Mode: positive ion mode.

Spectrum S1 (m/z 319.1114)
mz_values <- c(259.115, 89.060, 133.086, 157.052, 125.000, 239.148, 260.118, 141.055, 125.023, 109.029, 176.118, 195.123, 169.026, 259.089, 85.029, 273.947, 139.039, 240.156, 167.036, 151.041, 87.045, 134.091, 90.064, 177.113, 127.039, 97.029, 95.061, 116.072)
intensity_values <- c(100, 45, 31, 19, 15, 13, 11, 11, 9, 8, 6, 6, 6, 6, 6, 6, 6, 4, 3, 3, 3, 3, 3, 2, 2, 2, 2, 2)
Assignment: Small ions: 141.055 C7H9O3+, 139.039 C7H7O3+, 125.023 C6H5O3+, 109.029 C6H5O2+, 89.060 C4H9O2+. Often a marker: 89.060 (polyethylene glycol unit); isomers are possible. Formula: undetermined. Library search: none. Retention time: 0.7 min.

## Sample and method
Listed for the study as a whole: Homo sapiens, environmental samples
Mass spectrometer: Orbitrap (Q-Exactive)
Study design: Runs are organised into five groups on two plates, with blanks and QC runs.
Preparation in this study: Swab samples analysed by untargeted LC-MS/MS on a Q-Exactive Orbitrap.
Material: swab
